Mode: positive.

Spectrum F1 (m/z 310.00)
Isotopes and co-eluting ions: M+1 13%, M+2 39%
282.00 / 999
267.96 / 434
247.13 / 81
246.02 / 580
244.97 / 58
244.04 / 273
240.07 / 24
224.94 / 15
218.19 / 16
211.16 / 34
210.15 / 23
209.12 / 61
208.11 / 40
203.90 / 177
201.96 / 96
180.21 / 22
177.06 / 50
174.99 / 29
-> Reads as inorganic or metal-containing ion. A better scan would help confirm this. RT = 3.2 min CE 35.

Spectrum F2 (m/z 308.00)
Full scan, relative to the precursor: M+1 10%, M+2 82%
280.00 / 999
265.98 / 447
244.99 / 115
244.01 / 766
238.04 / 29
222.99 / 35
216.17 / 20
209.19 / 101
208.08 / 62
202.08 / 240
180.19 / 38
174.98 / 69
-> Reads as inorganic or metal-containing ion. A better scan would help confirm this. RT = 3.2 min CE 35.

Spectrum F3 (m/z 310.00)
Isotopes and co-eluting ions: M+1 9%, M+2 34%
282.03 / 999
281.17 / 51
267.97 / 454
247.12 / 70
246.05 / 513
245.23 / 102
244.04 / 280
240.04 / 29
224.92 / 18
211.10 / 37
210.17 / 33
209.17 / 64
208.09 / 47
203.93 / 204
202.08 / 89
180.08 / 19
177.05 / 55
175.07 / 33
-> Reads as inorganic or metal-containing ion. A better scan would help confirm this. RT = 3.3 min CE 35.

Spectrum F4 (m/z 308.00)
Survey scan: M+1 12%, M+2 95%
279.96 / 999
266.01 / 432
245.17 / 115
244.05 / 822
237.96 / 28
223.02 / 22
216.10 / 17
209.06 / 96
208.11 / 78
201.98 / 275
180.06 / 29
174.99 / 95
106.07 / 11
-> Reads as inorganic or metal-containing ion. A better scan would help confirm this. RT = 3.4 min CE 35.

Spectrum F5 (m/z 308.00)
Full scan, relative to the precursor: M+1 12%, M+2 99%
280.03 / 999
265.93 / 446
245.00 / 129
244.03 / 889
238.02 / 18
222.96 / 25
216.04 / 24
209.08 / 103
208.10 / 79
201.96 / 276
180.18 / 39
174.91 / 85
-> Reads as inorganic or metal-containing ion. A better scan would help confirm this. RT = 3.1 min CE 35.

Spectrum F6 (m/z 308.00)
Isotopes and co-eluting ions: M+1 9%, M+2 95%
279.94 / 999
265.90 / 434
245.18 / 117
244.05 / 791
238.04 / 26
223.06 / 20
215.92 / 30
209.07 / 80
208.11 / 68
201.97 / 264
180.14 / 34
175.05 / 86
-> Reads as inorganic or metal-containing ion. A better scan would help confirm this. RT = 3.4 min CE 35.

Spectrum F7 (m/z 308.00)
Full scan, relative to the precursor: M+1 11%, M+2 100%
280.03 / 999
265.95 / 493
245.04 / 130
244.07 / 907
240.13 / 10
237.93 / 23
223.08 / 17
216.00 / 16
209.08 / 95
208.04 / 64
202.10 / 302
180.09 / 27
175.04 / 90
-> Reads as inorganic or metal-containing ion. A better scan would help confirm this. RT = 3.3 min CE 35.

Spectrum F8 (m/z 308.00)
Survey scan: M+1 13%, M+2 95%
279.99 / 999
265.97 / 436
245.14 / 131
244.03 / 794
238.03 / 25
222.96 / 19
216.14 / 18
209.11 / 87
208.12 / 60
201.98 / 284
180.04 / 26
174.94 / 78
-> Reads as inorganic or metal-containing ion. A better scan would help confirm this. RT = 3.2 min CE 35.

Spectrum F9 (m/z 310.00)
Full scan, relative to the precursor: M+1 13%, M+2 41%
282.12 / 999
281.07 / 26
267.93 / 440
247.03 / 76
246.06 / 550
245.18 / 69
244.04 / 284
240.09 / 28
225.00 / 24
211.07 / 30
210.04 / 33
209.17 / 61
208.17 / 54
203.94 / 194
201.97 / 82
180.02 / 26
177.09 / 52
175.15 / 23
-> Reads as inorganic or metal-containing ion. A better scan would help confirm this. RT = 3.2 min CE 35.

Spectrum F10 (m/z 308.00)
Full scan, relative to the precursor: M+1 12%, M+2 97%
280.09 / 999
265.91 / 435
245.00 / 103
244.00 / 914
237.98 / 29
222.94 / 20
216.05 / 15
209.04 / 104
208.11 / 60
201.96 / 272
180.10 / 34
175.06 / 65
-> Reads as inorganic or metal-containing ion. A better scan would help confirm this. RT = 3.4 min CE 35.

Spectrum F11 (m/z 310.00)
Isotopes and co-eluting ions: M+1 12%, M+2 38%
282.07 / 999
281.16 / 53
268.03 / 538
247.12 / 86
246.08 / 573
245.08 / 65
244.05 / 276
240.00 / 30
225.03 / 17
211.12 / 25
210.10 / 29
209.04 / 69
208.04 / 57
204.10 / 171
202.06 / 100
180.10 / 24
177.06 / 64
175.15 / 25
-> Reads as inorganic or metal-containing ion. A better scan would help confirm this. RT = 3.1 min CE 35.

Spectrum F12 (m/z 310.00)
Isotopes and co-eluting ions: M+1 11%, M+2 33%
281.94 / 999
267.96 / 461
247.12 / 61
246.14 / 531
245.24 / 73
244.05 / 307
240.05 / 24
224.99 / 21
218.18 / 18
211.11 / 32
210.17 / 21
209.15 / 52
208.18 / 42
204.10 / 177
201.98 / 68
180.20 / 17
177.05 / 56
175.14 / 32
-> Reads as inorganic or metal-containing ion. A better scan would help confirm this. RT = 3.3 min CE 35.

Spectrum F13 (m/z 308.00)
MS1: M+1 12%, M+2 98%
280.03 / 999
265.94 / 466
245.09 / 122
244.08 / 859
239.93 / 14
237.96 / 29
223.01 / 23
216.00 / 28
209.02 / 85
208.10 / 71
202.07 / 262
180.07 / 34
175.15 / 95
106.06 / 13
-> Reads as inorganic or metal-containing ion. A better scan would help confirm this. RT = 3.3 min CE 35.

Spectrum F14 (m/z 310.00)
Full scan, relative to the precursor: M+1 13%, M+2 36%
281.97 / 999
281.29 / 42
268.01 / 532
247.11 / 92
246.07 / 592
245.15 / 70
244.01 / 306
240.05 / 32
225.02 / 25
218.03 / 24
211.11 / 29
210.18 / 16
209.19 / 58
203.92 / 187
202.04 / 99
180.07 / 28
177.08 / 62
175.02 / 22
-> Reads as inorganic or metal-containing ion. A better scan would help confirm this. RT = 3.3 min CE 35.

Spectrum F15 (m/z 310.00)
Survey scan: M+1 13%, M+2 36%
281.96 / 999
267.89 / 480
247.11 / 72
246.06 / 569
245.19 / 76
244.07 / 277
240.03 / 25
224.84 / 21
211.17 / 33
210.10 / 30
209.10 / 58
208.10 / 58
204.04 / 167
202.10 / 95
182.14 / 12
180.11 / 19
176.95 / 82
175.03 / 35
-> Reads as inorganic or metal-containing ion. A better scan would help confirm this. RT = 3.1 min CE 35.

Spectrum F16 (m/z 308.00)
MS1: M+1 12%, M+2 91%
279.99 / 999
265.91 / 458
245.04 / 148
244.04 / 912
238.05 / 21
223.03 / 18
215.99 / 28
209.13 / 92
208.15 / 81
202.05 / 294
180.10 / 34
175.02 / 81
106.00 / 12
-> Reads as inorganic or metal-containing ion. A better scan would help confirm this. RT = 3.2 min CE 35.

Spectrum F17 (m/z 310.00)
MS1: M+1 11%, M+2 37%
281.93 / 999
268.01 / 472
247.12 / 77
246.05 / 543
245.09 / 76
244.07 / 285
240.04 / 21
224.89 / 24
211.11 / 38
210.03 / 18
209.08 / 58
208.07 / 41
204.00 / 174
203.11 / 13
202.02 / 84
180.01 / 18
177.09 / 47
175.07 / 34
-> Reads as inorganic or metal-containing ion. A better scan would help confirm this. RT = 3.3 min CE 35.

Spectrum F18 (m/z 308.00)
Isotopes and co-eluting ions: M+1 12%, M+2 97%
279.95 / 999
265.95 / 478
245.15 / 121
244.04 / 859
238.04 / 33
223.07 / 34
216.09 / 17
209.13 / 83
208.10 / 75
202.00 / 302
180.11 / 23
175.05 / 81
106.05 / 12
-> Reads as inorganic or metal-containing ion. A better scan would help confirm this. RT = 3.2 min CE 35.

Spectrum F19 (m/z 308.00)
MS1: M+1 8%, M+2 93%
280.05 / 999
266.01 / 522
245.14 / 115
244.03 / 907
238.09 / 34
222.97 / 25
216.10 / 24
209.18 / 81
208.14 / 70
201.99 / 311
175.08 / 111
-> Reads as inorganic or metal-containing ion. A better scan would help confirm this. RT = 3.3 min CE 35.

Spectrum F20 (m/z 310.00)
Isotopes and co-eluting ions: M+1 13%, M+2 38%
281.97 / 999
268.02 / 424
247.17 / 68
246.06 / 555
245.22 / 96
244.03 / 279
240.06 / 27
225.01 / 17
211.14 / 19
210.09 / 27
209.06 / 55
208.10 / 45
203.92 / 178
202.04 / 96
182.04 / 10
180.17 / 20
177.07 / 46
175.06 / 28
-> Reads as inorganic or metal-containing ion. A better scan would help confirm this. RT = 3.2 min CE 35.

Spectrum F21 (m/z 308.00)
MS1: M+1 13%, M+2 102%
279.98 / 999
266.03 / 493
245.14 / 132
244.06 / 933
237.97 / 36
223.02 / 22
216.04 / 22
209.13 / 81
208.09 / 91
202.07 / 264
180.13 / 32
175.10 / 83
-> Reads as inorganic or metal-containing ion. A better scan would help confirm this. RT = 3.1 min CE 35.

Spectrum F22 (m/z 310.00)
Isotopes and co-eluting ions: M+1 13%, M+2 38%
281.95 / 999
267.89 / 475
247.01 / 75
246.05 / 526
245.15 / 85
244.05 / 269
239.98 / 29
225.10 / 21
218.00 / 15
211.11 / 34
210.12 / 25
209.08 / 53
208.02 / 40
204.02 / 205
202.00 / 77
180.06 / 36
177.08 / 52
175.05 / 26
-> Reads as inorganic or metal-containing ion. A better scan would help confirm this. RT = 3.4 min CE 35.

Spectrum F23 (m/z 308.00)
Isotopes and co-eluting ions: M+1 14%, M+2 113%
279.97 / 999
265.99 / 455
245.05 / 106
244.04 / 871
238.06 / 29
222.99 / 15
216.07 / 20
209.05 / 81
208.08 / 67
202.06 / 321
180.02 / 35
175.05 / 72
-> Reads as inorganic or metal-containing ion. A better scan would help confirm this. RT = 3.3 min CE 35.

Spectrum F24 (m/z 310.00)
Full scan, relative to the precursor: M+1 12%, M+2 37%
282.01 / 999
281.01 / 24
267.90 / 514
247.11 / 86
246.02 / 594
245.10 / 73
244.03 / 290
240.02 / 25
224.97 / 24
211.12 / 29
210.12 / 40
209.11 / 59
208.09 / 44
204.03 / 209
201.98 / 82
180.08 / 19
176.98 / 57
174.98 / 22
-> Reads as inorganic or metal-containing ion. A better scan would help confirm this. RT = 3.4 min CE 35.

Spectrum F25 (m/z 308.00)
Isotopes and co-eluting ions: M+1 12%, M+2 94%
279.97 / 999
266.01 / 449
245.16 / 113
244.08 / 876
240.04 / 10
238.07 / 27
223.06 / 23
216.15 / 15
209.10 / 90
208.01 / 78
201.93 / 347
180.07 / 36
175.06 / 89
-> Reads as inorganic or metal-containing ion. A better scan would help confirm this. RT = 3.1 min CE 35.

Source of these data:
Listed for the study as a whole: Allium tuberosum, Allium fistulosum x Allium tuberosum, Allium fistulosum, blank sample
MS platform: LTQ-FT (Thermo Fisher Scientific)
Sample metadata: tissue: leaf; cultivar: Kinumidori; organism: Allium tuberosum
Title: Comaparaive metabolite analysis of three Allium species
